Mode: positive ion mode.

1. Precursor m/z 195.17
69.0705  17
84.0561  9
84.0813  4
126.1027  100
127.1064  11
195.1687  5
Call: Unknown. Retention time: 2.2 min.

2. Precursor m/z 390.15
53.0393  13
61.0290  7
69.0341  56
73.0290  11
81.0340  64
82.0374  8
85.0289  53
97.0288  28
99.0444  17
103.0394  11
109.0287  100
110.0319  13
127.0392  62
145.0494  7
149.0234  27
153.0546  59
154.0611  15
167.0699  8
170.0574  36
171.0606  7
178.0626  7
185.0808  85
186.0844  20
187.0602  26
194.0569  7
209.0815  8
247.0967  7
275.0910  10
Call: Small ions: 154.0611 C6H8N3O2+, 127.0392 C6H7O3+, 109.0287 C6H5O2+, 103.0394 C4H7O3+, 99.0444 C5H7O2+, 97.0288 C5H5O2+, 85.0289 C4H5O2+, 81.0340 C5H5O+, 73.0290 C3H5O2+, 69.0341 C4H5O+, 61.0290 C2H5O2+, 53.0393 C4H5+. Retention time: 2.2 min.

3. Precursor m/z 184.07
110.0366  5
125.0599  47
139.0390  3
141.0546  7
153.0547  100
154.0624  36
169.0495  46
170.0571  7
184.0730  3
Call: Small ions: 141.0546 C7H9O3+. Retention time: 2.2 min.

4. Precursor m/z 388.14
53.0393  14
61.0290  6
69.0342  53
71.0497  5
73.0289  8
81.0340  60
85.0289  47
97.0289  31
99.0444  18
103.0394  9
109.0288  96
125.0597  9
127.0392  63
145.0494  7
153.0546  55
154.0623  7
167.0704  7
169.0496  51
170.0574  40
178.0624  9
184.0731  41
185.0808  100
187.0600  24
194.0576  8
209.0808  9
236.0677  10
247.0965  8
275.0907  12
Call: Small ions: 127.0392 C6H7O3+, 125.0597 C7H9O2+, 109.0288 C6H5O2+, 103.0394 C4H7O3+, 99.0444 C5H7O2+, 97.0289 C5H5O2+, 85.0289 C4H5O2+, 81.0340 C5H5O+, 73.0289 C3H5O2+, 69.0342 C4H5O+, 61.0290 C2H5O2+, 53.0393 C4H5+. Retention time: 2.2 min.

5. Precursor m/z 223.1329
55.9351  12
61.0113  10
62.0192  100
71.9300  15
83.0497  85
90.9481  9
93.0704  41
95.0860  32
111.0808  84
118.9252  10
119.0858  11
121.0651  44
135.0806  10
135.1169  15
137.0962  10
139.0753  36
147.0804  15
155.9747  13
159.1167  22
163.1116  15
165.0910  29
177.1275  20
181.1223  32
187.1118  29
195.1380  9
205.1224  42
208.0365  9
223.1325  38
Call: Small ions: 137.0962 C9H13O+, 135.0806 C9H11O+, 121.0651 C8H9O+, 119.0858 C9H11+, 111.0808 C7H11O+, 95.0860 C7H11+, 93.0704 C7H9+, 83.0497 C5H7O+. Retention time: 2.2 min.

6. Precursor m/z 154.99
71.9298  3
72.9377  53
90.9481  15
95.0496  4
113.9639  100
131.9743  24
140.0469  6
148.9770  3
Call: Likely inorganic or metal-containing ion. Retention time: 2.2 min.

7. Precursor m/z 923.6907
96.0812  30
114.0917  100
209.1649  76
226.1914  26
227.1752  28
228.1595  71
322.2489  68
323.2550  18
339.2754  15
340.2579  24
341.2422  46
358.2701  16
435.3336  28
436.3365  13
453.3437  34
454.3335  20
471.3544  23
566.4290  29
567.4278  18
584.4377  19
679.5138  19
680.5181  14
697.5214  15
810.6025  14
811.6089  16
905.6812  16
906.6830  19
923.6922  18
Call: Small ions: 114.0917 C6H12NO+, 96.0812 C6H10N+. Retention time: 2.2 min.

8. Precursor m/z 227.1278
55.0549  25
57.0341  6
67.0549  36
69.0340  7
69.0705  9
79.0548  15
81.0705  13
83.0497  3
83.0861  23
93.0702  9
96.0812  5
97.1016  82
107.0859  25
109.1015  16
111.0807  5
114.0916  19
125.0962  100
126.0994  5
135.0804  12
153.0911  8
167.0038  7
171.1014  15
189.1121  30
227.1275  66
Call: Small ions: 125.0962 C8H13O+, 109.1015 C8H13+, 107.0859 C8H11+, 97.1016 C7H13+, 96.0812 C6H10N+, 93.0702 C7H9+, 83.0861 C6H11+, 81.0705 C6H9+, 79.0548 C6H7+, 69.0705 C5H9+, 69.0340 C4H5O+, 67.0549 C5H7+, 57.0341 C3H5O+, 55.0549 C4H7+. Retention time: 2.2 min.

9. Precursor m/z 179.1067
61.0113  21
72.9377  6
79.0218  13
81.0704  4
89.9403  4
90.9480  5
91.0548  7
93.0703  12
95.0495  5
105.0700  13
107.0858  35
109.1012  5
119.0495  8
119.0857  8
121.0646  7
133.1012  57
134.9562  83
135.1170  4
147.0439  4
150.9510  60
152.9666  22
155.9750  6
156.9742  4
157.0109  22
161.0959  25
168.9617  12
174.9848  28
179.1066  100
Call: Small ions: 119.0857 C9H11+, 109.1012 C8H13+, 107.0858 C8H11+, 105.0700 C8H9+, 95.0495 C6H7O+, 93.0703 C7H9+, 91.0548 C7H7+. Retention time: 2.3 min.

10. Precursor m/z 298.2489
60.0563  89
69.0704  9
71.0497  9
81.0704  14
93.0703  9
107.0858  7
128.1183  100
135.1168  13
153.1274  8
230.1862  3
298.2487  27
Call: Small ions: 128.1183 C6H14N3+, 107.0858 C8H11+, 93.0703 C7H9+, 81.0704 C6H9+, 71.0497 C4H7O+, 69.0704 C5H9+. Retention time: 2.3 min.

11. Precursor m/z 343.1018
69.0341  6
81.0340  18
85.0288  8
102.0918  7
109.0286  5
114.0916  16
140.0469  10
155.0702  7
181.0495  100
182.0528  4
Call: Small ions: 114.0916 C6H12NO+, 102.0918 C5H12NO+, 85.0288 C4H5O2+, 81.0340 C5H5O+, 69.0341 C4H5O+. Retention time: 2.3 min.

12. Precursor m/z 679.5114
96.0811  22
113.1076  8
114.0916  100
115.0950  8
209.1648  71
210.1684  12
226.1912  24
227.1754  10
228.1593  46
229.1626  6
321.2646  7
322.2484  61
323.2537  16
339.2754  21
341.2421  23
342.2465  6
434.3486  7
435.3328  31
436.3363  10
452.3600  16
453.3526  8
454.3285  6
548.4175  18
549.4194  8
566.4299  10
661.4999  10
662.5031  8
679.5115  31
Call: Small ions: 114.0916 C6H12NO+, 113.1076 C6H13N2+, 96.0811 C6H10N+. Retention time: 2.3 min.

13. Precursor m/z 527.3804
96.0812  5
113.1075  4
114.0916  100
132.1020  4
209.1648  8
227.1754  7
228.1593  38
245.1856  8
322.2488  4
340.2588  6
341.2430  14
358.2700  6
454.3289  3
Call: Small ions: 114.0916 C6H12NO+, 96.0812 C6H10N+. Retention time: 2.3 min.

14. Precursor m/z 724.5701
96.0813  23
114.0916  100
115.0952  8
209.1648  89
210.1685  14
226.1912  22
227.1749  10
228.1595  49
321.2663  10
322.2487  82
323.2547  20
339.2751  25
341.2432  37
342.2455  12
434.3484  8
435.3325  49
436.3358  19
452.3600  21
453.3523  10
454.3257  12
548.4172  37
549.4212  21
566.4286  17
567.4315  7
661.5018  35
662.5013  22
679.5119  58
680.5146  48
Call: Small ions: 114.0916 C6H12NO+, 96.0813 C6H10N+. Retention time: 2.3 min.

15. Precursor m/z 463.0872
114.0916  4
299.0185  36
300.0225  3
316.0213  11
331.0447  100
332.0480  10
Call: No annotation. Retention time: 2.3 min.

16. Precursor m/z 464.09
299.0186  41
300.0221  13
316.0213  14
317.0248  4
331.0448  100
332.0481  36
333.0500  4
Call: Tentatively COc1c(O)cc2c(=O)oc3c(OC)c(OC4OCC(O)C(O)C4O)cc4c(=O)oc1c2c34 or a related isomer (C21H18O12, [M+H]+). What was isolated is the M+1 isotope of that ion. Retention time: 2.3 min.

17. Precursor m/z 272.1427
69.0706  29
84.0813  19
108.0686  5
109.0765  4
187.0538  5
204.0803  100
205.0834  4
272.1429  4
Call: Small ions: 84.0813 C5H10N+, 69.0706 C5H9+. Commonly read as 84.0813 (lysine or pipecolate immonium), though other structures fit. Retention time: 2.3 min.

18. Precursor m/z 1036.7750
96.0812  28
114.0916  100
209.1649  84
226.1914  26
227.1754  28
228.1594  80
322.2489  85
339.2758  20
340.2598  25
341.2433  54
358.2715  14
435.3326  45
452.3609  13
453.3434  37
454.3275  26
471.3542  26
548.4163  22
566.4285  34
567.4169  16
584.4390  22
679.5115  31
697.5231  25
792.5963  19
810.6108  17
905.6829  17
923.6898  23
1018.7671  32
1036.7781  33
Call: Small ions: 114.0916 C6H12NO+, 96.0812 C6H10N+. Retention time: 2.3 min.

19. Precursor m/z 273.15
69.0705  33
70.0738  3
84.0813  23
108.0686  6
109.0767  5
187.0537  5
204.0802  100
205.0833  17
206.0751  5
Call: Small ions: 109.0767 C6H9N2+, 84.0813 C5H10N+, 69.0705 C5H9+. Commonly read as 84.0813 (lysine or pipecolate immonium), though other structures fit. Retention time: 2.3 min.

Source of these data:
Organism: Euphorbiaceae
Acquired on: Q-Exactive Plus
Preparation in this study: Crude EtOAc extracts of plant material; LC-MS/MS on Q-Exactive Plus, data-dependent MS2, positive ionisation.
Method: Q-Exactive Plus, ddMS2, positive mode
Extract: ethyl acetate
Material: plant crude extract
Setting: New Caledonia
Data set: New Caledonian Euphorbiaceae part2
